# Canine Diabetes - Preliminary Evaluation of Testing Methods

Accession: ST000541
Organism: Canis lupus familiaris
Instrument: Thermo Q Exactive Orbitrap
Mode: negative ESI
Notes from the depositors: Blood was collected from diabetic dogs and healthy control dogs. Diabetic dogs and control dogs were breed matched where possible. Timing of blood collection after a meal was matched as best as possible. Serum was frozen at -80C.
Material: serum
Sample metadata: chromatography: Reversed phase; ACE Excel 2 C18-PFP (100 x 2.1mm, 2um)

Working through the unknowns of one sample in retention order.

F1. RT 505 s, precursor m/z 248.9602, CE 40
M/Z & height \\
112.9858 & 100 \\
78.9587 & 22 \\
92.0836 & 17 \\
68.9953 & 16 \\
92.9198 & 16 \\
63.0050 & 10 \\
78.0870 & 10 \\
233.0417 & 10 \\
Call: Likely inorganic or metal-containing ion. Estimated probability 0.80.

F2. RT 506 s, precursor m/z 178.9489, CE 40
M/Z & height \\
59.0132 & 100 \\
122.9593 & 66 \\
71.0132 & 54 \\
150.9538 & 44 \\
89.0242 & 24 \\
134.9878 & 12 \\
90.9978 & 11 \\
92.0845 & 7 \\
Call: Neutral losses: CO to 150.9538. No confident formula. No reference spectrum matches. The spectrum may be mixed.

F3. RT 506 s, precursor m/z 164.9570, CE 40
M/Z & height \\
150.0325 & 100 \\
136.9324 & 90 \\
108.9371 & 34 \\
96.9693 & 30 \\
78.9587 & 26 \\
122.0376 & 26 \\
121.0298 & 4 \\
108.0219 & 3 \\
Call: Likely inorganic or metal-containing ion. Estimated probability 0.80. The spectrum may be mixed.

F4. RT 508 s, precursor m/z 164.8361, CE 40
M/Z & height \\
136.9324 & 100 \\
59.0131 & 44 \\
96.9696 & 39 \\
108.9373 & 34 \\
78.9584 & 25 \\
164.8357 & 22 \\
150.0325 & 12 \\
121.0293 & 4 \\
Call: Likely inorganic or metal-containing ion. Estimated probability 0.80. The spectrum may be mixed.

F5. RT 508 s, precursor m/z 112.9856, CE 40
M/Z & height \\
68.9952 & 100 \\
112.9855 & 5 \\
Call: Likely Trifluoroacetic acid, O=C(O)C(F)(F)F (C2HF3O2, [M-H]-). Likely class: Carboxylic acids and derivatives. Estimated probability 0.81.
Possible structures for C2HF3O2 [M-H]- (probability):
Trifluoroacetic acid, O=C(O)C(F)(F)F: 81%
other: 19%
Assigned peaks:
112.9855: C2F3O2- precursor
68.9952: CF3- loss of CO2

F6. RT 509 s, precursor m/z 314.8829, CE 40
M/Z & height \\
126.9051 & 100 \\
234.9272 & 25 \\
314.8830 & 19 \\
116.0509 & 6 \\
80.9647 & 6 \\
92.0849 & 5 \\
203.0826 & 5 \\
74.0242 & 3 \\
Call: Likely inorganic or metal-containing ion. Estimated probability 0.80.

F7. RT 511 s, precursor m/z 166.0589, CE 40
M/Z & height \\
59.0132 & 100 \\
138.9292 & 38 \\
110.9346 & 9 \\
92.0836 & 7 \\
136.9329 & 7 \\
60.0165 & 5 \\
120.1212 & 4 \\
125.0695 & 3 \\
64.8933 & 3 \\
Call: Ion formula probably C9H9O3-. What was isolated is the M+1 isotope of that ion. Estimated probability 0.88.

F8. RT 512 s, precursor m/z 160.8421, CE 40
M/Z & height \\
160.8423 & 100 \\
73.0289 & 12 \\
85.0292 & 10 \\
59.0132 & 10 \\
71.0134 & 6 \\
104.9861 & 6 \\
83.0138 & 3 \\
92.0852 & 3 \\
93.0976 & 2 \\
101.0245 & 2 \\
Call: No confident formula. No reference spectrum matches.

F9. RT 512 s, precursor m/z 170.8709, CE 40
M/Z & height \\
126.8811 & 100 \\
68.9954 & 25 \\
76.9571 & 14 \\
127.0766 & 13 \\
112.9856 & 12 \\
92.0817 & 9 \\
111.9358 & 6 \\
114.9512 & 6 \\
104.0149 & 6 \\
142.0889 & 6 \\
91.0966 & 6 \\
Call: Likely inorganic or metal-containing ion. Estimated probability 0.80. The spectrum may be mixed.

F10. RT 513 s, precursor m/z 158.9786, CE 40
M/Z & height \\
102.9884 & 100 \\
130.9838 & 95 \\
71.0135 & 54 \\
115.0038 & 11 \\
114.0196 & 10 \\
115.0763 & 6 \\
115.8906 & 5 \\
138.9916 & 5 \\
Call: Probably not a sample metabolite as such: magnesium adduct ion, MgC3H3O6-. This scan alone may not settle the call. Estimated probability 0.84.

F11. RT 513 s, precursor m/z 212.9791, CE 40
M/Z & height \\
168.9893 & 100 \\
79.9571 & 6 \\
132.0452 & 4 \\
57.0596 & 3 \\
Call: Tentatively PFBA, O=C(O)C(F)(F)C(F)(F)C(F)(F)F (C4HF7O2, [M-H]-). Estimated probability 0.66.
Possible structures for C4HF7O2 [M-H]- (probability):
PFBA, O=C(O)C(F)(F)C(F)(F)C(F)(F)F: 66%
2,3,3,3-tetrafluoro-2-(trifluoromethyl)propanoic acid, O=C(O)C(F)(C(F)(F)F)C(F)(F)F: 6%
other: 28%
Assigned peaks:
168.9893: C3F7- loss of CO2

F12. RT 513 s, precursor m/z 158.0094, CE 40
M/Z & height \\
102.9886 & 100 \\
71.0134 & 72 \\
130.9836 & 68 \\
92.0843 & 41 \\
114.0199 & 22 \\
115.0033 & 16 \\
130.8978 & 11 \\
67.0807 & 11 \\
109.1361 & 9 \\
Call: Likely formula C5H5NO5 ([M-H]-, ion C5H4NO5-). Much of the strong signal is not assigned to this ion.

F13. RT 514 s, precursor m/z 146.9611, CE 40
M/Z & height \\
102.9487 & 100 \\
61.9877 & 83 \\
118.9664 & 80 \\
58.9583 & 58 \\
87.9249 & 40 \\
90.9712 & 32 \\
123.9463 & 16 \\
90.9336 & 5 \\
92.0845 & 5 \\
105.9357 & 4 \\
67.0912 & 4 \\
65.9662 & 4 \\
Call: Likely inorganic or metal-containing ion. Estimated probability 0.80. The spectrum may be mixed.

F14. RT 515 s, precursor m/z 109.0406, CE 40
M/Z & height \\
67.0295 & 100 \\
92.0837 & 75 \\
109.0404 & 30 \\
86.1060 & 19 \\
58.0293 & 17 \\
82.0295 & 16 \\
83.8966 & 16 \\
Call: Likely formula C5H6N2O ([M-H]-, ion C5H5N2O-).

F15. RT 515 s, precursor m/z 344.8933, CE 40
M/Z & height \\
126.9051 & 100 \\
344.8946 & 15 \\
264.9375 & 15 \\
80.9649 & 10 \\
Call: Likely inorganic or metal-containing ion. Estimated probability 0.80.
